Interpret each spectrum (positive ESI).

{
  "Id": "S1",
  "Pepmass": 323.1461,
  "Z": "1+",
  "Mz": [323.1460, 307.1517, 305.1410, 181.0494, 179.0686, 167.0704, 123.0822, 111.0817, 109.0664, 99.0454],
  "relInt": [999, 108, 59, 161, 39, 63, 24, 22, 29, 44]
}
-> Ion formula probably C15H24NaO6+. This scan alone may not settle the call. It comes off at 2.1 min.

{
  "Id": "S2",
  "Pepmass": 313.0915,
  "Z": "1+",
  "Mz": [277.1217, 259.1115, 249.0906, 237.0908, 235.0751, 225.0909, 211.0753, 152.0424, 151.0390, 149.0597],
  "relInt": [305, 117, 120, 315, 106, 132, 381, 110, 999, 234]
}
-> Ion formula probably C14H17O8+. Much of the strong signal is not assigned to this ion. It comes off at 2.4 min.

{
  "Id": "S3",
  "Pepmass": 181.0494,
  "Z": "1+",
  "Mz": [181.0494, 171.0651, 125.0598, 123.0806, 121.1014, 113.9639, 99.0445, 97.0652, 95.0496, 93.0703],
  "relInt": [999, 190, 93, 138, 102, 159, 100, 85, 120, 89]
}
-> Ion formula C9H9O4+; adduct and structure open. It comes off at 2.1 min.

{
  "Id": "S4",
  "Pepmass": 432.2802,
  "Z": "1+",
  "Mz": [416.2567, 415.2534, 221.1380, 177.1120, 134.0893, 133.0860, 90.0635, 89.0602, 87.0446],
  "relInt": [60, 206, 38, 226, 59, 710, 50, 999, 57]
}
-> Likely Nonaethylene glycol, OCCOCCOCCOCCOCCOCCOCCOCCOCCO (C18H38O10, [M+NH4]+). Likely class: Organooxygen compounds. It comes off at 2.2 min.
Ranked candidates for C18H38O10 [M+NH4]+: Nonaethylene glycol, OCCOCCOCCOCCOCCOCCOCCOCCOCCO 0.87; other 0.13
Peak formulas, by exact mass: 415.2534: C18H39O10+ (loss of NH3); 177.1120: C8H17O4+; 133.0860: C6H13O3+; 89.0602: C4H9O2+; 87.0446: C4H7O2+

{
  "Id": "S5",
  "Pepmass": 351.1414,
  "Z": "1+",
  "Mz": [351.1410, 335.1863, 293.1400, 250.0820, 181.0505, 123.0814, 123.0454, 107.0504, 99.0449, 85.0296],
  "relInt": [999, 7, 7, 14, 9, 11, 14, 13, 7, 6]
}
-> Ion C16H24NaO7+, likely [M+Na]+ of C16H24O7; structure open. This scan alone may not settle the call. It comes off at 2.2 min.
Ranked candidates for C16H24O7 [M+Na]+: Rhododendrin, CC(CCc1ccc(O)cc1)OC1OC(CO)C(O)C(O)C1O 0.22; 2-(4-butoxyphenoxy)-6-(hydroxymethyl)oxane-3,4,5-triol, CCCCOc1ccc(OC2OC(CO)C(O)C(O)C2O)cc1 0.06; CC(O)CCc1ccc(OC2OC(CO)C(O)C(O)C2O)cc1 0.05; other 0.67
Peak formulas, by exact mass: 351.1410: C16H24NaO7+ (precursor); 250.0820: C11H15NaO5+•; 181.0505: C9H9O4+; 99.0449: C5H7O2+

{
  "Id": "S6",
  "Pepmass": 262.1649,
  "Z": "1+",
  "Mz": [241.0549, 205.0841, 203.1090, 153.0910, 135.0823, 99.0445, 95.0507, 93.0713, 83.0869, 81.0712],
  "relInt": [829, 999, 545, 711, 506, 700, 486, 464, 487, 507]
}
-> Ion formula probably C12H24NO5+. Much of the strong signal is not assigned to this ion. It comes off at 2.4 min.

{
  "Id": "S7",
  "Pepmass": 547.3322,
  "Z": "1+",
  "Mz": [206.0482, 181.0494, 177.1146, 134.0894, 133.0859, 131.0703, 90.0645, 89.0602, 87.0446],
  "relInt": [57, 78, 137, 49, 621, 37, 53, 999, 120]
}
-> Likely dodecaethylene glycol, OCCOCCOCCOCCOCCOCCOCCOCCOCCOCCOCCOCCO (C24H50O13, [M+H]+). Likely class: Organooxygen compounds. It comes off at 2.4 min.
Ranked candidates for C24H50O13 [M+H]+: dodecaethylene glycol, OCCOCCOCCOCCOCCOCCOCCOCCOCCOCCOCCOCCO 0.83; other 0.17
Peak formulas, by exact mass: 181.0494: C9H9O4+; 133.0859: C6H13O3+; 89.0602: C4H9O2+; 87.0446: C4H7O2+

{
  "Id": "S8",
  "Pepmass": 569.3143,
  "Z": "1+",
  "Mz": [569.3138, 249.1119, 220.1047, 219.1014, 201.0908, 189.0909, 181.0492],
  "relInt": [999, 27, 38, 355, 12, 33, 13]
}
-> Likely dodecaethylene glycol, OCCOCCOCCOCCOCCOCCOCCOCCOCCOCCOCCOCCO (C24H50O13, [M+Na]+). Likely class: Organooxygen compounds. This ion alone may not settle the call. It comes off at 2.4 min.
Peak formulas, by exact mass: 569.3138: C24H50NaO13+ (precursor); 249.1119: C14H17O4+; 219.1014: C13H15O3+; 189.0909: C12H13O2+

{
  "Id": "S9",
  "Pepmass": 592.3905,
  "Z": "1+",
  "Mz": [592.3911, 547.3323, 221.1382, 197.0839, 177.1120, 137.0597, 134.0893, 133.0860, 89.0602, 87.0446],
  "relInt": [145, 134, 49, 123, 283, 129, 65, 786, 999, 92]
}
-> Ion C26H58NO13+, likely [M+NH4]+ of C26H54O13; structure open. Likely class: Organooxygen compounds. It comes off at 2.4 min.
Ranked candidates for C26H54O13 [M+NH4]+: CCOCCOCCOCCOCCOCCOCCOCCOCCOCCOCCOCCOCCO 0.43; OCCOCCOCCOCCOCCOCCCCOCCOCCOCCOCCOCCOCCO 0.05; other 0.52
Peak formulas, by exact mass: 592.3911: C26H58NO13+ (precursor); 547.3323: C24H51O13+ (loss of C2H7N); 221.1382: C10H21O5+; 197.0839: C13H11NO+•; 177.1120: C8H17O4+; 137.0597: C8H9O2+; 133.0860: C6H13O3+; 89.0602: C4H9O2+; 87.0446: C4H7O2+

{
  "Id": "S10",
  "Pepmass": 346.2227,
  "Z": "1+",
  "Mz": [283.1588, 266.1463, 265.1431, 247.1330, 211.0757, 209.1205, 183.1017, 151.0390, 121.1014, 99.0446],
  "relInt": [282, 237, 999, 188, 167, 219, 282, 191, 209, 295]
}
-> Ion C17H32NO6+, likely [M+NH4]+ of C17H28O6; structure open. This scan alone may not settle the call. It comes off at 2.5 min.
Peak formulas, by exact mass: 265.1431: C15H21O4+ (loss of C2H11NO2); 247.1330: C15H19O3+ (loss of C2H13NO3); 183.1017: C10H15O3+; 151.0390: C8H7O3+; 121.1014: C9H13+; 99.0446: C5H7O2+

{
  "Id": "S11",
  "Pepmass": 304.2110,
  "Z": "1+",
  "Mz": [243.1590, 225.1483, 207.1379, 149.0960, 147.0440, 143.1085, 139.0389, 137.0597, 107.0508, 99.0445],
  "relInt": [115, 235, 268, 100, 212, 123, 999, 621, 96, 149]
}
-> Ion formula probably C15H30NO5+. This scan alone may not settle the call. It comes off at 2.2 min.
Peak formulas, by exact mass: 243.1590: C13H23O4+ (loss of C2H7NO); 225.1483: C13H21O3+ (loss of C2H9NO2); 207.1379: C13H19O2+ (loss of C2H11NO3); 149.0960: C10H13O+; 147.0440: C9H7O2+; 139.0389: C7H7O3+; 137.0597: C8H9O2+; 99.0445: C5H7O2+

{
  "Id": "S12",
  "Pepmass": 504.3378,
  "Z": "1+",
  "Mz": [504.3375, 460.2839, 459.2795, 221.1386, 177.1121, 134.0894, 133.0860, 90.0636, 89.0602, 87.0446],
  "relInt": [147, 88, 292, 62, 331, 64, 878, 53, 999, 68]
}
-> Tentatively CCOCCOCCOCCOCCOCCOCCOCCOCCOCCOCCO (C22H46O11, [M+NH4]+). Likely class: Organooxygen compounds. It comes off at 2.3 min.
Ranked candidates for C22H46O11 [M+NH4]+: CCOCCOCCOCCOCCOCCOCCOCCOCCOCCOCCO 0.64; OCCOCCOCCOCCOCCCCOCCOCCOCCOCCOCCO 0.03; other 0.33
Peak formulas, by exact mass: 504.3375: C22H50NO11+ (precursor); 459.2795: C20H43O11+ (loss of C2H7N); 221.1386: C10H21O5+; 177.1121: C8H17O4+; 133.0860: C6H13O3+; 89.0602: C4H9O2+; 87.0446: C4H7O2+

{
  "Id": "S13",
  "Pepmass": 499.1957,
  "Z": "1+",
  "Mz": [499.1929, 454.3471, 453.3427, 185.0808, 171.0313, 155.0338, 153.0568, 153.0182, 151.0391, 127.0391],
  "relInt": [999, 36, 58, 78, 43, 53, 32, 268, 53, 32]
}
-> Ion C25H32NaO9+, likely [M+Na]+ of C25H32O9; structure open. This ion alone may not settle the call. It comes off at 2.4 min.
Peak formulas, by exact mass: 499.1929: C25H32NaO9+ (precursor); 185.0808: C9H13O4+; 155.0338: C7H7O4+; 153.0182: C7H5O4+; 151.0391: C8H7O3+; 127.0391: C6H7O3+

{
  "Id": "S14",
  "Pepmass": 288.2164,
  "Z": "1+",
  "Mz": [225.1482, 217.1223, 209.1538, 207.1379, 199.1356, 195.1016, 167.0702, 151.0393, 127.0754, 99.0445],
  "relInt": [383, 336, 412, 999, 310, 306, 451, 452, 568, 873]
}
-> Ion C15H30NO4+, likely [M+NH4]+ of C15H26O4; structure open. This scan alone may not settle the call. It comes off at 2.3 min.
Peak formulas, by exact mass: 225.1482: C13H21O3+ (loss of C2H9NO); 209.1538: C13H21O2+ (loss of C2H9NO2); 207.1379: C13H19O2+ (loss of C2H11NO2); 127.0754: C7H11O2+; 99.0445: C5H7O2+

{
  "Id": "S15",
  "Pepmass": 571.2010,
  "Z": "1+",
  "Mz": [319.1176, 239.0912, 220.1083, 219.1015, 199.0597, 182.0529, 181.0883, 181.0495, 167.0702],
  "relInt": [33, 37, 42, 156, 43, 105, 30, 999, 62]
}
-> Ion C26H35O14+, likely [M+H]+ of C26H34O14; structure open. It comes off at 2.3 min.
Peak formulas, by exact mass: 219.1015: C13H15O3+; 199.0597: C9H11O5+; 181.0495: C9H9O4+; 167.0702: C9H11O3+

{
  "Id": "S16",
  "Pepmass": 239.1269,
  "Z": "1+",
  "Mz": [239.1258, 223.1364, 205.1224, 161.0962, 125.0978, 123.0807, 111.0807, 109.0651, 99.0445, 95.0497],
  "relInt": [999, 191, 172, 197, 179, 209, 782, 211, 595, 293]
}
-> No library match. Ranked ion formulas (unconfirmed): C13H19O4+ 0.61. If right, neutral C13H18O4, [M+H]+. Assuming C13H19O4+: assigned ions: 161.0962 C11H13O+, 111.0807 C7H11O+, 109.0651 C7H9O+, 99.0445 C5H7O2+, 95.0497 C6H7O+. It comes off at 2.2 min.

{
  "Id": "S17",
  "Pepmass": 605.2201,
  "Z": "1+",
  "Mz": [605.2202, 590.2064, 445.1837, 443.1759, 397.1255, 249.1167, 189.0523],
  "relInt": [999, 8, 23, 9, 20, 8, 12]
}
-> Likely Lyoniresinol 9'-glucoside, COc1cc(C2c3c(cc(OC)c(O)c3OC)CC(CO)C2COC2OC(CO)C(O)C(O)C2O)cc(OC)c1O or a close isomer (C28H38O13, [M+Na]+). Likely class: Lignan glycosides. It comes off at 2.4 min.
Ranked candidates for C28H38O13 [M+Na]+: Lyoniresinol 9'-glucoside, COc1cc(C2c3c(cc(OC)c(O)c3OC)CC(CO)C2COC2OC(CO)C(O)C(O)C2O)cc(OC)c1O 0.76; Lyoniresinol 9-glucoside, COc1cc(C2c3c(cc(OC)c(O)c3OC)CC(COC3OC(CO)C(O)C(O)C3O)C2CO)cc(OC)c1O 0.08; other 0.16
Peak formulas, by exact mass: 605.2202: C28H38NaO13+ (precursor); 445.1837: C22H30NaO8+; 397.1255: C20H22NaO7+; 189.0523: C9H10NaO3+

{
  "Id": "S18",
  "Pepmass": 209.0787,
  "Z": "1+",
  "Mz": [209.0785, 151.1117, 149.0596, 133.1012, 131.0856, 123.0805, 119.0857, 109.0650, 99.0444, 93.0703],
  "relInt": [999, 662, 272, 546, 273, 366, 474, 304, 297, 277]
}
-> Ion C9H14NaO4+, likely [M+Na]+ of C9H14O4; structure open. This ion alone may not settle the call. It comes off at 2.1 min.
Peak formulas, by exact mass: 209.0785: C9H14NaO4+ (precursor); 149.0596: C9H9O2+ (loss of H5NaO2); 109.0650: C7H9O+; 99.0444: C5H7O2+; 93.0703: C7H9+

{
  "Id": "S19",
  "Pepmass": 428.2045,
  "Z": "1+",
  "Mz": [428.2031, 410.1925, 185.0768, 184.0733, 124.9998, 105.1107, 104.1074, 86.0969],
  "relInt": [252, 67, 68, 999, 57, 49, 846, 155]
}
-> Likely the lipid LPC 9:1;O2 (C17H34NO9P, [M+H]+). It comes off at 2.3 min.
Peak formulas, by exact mass: 428.2031: C17H35NO9P+ (precursor); 184.0733: C5H15NO4P+; 124.9998: C2H6O4P+; 104.1074: C5H14NO+; 86.0969: C5H12N+

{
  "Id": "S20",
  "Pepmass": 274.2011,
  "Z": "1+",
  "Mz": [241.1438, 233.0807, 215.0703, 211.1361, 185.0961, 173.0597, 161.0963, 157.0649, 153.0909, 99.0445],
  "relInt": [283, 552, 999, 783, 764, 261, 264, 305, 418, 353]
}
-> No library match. No confident formula. Low-mass fragments fit 99.0445 C5H7O2+. It comes off at 2.2 min.

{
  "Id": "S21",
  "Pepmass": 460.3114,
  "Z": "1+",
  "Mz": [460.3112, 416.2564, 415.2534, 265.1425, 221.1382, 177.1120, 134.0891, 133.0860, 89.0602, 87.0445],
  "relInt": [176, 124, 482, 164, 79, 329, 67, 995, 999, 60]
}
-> Tentatively PEG-10EO, CCOCCOCCOCCOCCOCCOCCOCCOCCOCCO (C20H42O10, [M+NH4]+). Likely class: Organooxygen compounds. It comes off at 2.2 min.
Ranked candidates for C20H42O10 [M+NH4]+: PEG-10EO, CCOCCOCCOCCOCCOCCOCCOCCOCCOCCO 0.55; other 0.45
Peak formulas, by exact mass: 460.3112: C20H46NO10+ (precursor); 415.2534: C18H39O10+ (loss of C2H7N); 221.1382: C10H21O5+; 177.1120: C8H17O4+; 133.0860: C6H13O3+; 89.0602: C4H9O2+; 87.0445: C4H7O2+

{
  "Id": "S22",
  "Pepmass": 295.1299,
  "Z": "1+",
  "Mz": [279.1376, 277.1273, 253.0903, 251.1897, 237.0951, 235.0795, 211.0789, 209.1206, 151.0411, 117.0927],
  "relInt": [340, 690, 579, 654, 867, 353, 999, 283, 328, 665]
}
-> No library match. No confident formula. It comes off at 2.4 min.

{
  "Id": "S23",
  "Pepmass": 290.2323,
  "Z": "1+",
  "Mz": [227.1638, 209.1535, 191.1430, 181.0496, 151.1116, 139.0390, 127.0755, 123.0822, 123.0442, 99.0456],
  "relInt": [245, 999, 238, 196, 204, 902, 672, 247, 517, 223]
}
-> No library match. No confident formula. It comes off at 2.3 min.

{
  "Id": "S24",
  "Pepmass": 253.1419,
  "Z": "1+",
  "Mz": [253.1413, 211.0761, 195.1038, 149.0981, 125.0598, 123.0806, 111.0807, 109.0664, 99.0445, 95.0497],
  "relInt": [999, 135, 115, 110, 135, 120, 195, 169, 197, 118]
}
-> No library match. No confident formula. Low-mass fragments fit 125.0598 C7H9O2+, 111.0807 C7H11O+, 99.0445 C5H7O2+. It comes off at 2.2 min.

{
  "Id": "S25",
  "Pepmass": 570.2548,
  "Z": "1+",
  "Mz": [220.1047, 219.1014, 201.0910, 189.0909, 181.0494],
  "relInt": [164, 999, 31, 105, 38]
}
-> Tentatively 5'-Methoxyisolariciresinol 3alpha-O-beta-glucopyranoside, COc1cc2c(cc1O)C(c1cc(OC)c(O)c(OC)c1)C(COC1OC(CO)C(O)C(O)C1O)C(CO)C2 or a related isomer (C27H36O12, [M+NH4]+). Likely class: Lignan glycosides. It comes off at 2.4 min.
Ranked candidates for C27H36O12 [M+NH4]+: 5'-Methoxyisolariciresinol 3alpha-O-beta-glucopyranoside, COc1cc2c(cc1O)C(c1cc(OC)c(O)c(OC)c1)C(COC1OC(CO)C(O)C(O)C1O)C(CO)C2 0.18; Lyoniside, COc1cc(C2c3c(cc(OC)c(O)c3OC)CC(CO)C2COC2OCC(O)C(O)C2O)cc(OC)c1O 0.13; other 0.69
Peak formulas, by exact mass: 219.1014: C13H15O3+; 189.0909: C12H13O2+

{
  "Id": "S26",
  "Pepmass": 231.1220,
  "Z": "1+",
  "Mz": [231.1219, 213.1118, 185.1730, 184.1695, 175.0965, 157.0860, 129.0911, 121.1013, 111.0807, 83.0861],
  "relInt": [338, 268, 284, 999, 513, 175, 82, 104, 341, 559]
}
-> Ion C11H19O5+, likely [M+H]+ of C11H18O5; structure open. It comes off at 2.3 min.
Ranked candidates for C11H18O5 [M+H]+: 8-(oxiran-2-ylmethoxy)-8-oxooctanoic acid, O=C(O)CCCCCCC(=O)OCC1CO1 0.23; other 0.77
Peak formulas, by exact mass: 231.1219: C11H19O5+ (precursor); 213.1118: C11H17O4+ (loss of H2O); 175.0965: C8H15O4+ (loss of C3H4O); 157.0860: C8H13O3+ (loss of C3H6O2); 129.0911: C7H13O2+; 121.1013: C9H13+; 111.0807: C7H11O+; 83.0861: C6H11+

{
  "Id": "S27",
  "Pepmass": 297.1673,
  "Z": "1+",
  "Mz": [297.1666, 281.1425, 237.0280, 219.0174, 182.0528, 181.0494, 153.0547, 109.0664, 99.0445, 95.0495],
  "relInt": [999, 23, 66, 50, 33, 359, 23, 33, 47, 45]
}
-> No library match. No confident formula. Low-mass fragments fit 99.0445 C5H7O2+, 95.0495 C6H7O+. It comes off at 2.1 min.

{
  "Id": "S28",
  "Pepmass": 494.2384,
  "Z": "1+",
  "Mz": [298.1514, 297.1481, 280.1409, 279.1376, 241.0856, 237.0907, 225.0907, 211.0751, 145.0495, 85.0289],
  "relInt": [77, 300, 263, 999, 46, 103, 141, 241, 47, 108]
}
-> Ion C25H36NO9+, likely [M+NH4]+ of C25H32O9; structure open. It comes off at 2.4 min.

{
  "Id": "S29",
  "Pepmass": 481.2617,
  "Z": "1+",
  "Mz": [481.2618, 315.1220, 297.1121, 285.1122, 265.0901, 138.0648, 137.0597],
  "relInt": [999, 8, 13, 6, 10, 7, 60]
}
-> Tentatively decaethylene glycol, OCCOCCOCCOCCOCCOCCOCCOCCOCCOCCO (C20H42O11, [M+Na]+). This ion alone may not settle the call. It comes off at 2.3 min.
Peak formulas, by exact mass: 481.2618: C20H42NaO11+ (precursor); 265.0901: C8H18NaO8+; 137.0597: C8H9O2+

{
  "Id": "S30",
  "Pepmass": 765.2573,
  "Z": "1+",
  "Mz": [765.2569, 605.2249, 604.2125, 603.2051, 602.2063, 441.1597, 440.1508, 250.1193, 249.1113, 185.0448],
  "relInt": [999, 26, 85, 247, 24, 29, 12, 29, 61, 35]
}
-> Likely Eleutheroside E, COc1cc(C2OCC3C(c4cc(OC)c(OC5OC(CO)C(O)C(O)C5O)c(OC)c4)OCC23)cc(OC)c1OC1OC(CO)C(O)C(O)C1O or a close isomer (C34H46O18, [M+Na]+). Likely class: Lignan glycosides. It comes off at 2.3 min.
Ranked candidates for C34H46O18 [M+Na]+: Eleutheroside E, COc1cc(C2OCC3C(c4cc(OC)c(OC5OC(CO)C(O)C(O)C5O)c(OC)c4)OCC23)cc(OC)c1OC1OC(CO)C(O)C(O)C1O 0.78; other 0.22
Peak formulas, by exact mass: 765.2569: C34H46NaO18+ (precursor); 604.2125: C28H37NaO13+•; 603.2051: C28H36NaO13+; 250.1193: C14H18O4+•; 185.0448: C8H9O5+

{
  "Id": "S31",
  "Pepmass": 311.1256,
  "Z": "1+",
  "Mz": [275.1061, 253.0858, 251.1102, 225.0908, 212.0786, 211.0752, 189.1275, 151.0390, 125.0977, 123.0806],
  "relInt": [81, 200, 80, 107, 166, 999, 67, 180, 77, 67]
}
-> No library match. No confident formula. It comes off at 2.2 min.

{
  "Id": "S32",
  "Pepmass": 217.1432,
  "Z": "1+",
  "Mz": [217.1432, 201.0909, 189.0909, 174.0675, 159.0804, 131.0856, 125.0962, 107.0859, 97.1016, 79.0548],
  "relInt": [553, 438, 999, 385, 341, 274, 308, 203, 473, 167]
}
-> Ion C11H21O4+, likely [M+H]+ of C11H20O4; structure open. Much of the strong signal is not assigned to this ion. It comes off at 2.3 min.

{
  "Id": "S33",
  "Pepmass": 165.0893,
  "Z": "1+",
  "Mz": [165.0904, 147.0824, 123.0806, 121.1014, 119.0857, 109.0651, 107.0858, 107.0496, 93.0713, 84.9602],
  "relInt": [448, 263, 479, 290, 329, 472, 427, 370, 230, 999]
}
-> Ion formula C10H13O2+; adduct and structure open. It comes off at 2.2 min.
Peak formulas, by exact mass: 165.0904: C10H13O2+ (precursor); 121.1014: C9H13+ (loss of CO2); 119.0857: C9H11+ (loss of CH2O2); 109.0651: C7H9O+ (loss of C3H4O); 107.0858: C8H11+ (loss of C2H2O2); 107.0496: C7H7O+ (loss of C3H6O)

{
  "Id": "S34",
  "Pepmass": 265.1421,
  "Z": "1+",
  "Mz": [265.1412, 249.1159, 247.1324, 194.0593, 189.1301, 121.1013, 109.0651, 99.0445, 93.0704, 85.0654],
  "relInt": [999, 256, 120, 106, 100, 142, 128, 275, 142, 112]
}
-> Ion C13H22NaO4+, likely [M+Na]+ of C13H22O4; structure open. This ion alone may not settle the call. It comes off at 2.4 min.
Peak formulas, by exact mass: 265.1412: C13H22NaO4+ (precursor); 121.1013: C9H13+; 109.0651: C7H9O+; 99.0445: C5H7O2+; 93.0704: C7H9+; 85.0654: C5H9O+

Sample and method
Organism: Homo sapiens
Instrument: Q Exactive
Preparation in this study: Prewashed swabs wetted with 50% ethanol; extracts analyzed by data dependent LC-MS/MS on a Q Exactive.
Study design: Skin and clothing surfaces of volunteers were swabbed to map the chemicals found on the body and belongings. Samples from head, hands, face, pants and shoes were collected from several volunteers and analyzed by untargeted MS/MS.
Material: skin and surface swab
Extract: 50% ethanol swab
Data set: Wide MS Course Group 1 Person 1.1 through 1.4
